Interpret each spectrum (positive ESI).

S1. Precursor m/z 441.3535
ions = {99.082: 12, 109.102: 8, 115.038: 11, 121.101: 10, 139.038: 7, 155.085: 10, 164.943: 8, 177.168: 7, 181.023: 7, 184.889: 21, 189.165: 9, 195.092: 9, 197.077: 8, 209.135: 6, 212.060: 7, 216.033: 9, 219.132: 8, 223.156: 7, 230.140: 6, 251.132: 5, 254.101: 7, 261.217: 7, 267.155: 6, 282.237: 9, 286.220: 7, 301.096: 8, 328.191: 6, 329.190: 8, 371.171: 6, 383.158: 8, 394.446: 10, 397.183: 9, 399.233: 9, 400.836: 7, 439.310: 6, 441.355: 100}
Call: Small ions: 155.085 C12H11+, 121.101 C9H13+, 109.102 C8H13+. It comes off at 9.4 min.

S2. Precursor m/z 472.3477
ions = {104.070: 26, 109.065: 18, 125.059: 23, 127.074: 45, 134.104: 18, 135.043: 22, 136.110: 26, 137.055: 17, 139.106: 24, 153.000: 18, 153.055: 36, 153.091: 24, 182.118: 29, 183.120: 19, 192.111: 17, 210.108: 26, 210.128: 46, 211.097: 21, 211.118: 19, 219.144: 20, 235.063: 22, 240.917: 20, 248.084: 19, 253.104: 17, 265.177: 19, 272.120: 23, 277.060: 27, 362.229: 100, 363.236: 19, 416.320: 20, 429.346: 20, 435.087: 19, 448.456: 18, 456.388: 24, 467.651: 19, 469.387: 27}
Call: Small ions: 153.055 C8H9O3+, 104.070 C4H10NO2+. It comes off at 9.8 min.

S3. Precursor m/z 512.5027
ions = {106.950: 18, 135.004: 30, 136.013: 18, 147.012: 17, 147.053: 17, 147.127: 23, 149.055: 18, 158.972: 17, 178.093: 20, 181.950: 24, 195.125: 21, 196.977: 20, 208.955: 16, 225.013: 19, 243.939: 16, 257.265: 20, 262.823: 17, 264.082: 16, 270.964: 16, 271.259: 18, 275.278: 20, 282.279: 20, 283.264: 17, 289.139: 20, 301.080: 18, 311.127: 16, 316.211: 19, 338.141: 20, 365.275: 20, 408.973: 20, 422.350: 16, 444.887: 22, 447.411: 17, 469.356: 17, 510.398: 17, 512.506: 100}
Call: Best ion formula, uncertain: C32H66NO3+. Much of the strong signal is not assigned to this ion. It comes off at 12.5 min.

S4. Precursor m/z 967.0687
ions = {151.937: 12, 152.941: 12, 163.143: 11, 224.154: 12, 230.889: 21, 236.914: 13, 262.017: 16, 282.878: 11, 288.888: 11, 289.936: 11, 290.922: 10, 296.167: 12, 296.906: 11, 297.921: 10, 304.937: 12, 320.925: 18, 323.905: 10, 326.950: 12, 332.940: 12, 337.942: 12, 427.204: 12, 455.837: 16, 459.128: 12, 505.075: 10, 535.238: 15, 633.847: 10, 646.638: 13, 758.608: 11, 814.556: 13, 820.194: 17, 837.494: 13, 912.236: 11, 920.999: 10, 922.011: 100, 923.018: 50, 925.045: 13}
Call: Losses from the precursor: C2H7N to 922.011. Small ions: 163.143 C7H19N2O2+. It comes off at 13.6 min.

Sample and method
Organism: Mus musculus
Acquired on: maXis
Study design: Metabolomes of organs from germ-free and specific pathogen free female mice were profiled to see how the microbiota shapes the chemistry of many body sites. Tissues were extracted with ethanol-water or methanol-water, with blanks and pooled mixes included.
Sex: female
Health: healthy
Method: extraction ethanol-water (9:1); C18 positive ESI
Genotype: specific pathogen free
Extract: ethanol-water (9:1)
Study: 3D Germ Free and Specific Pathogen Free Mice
Tags: mouse
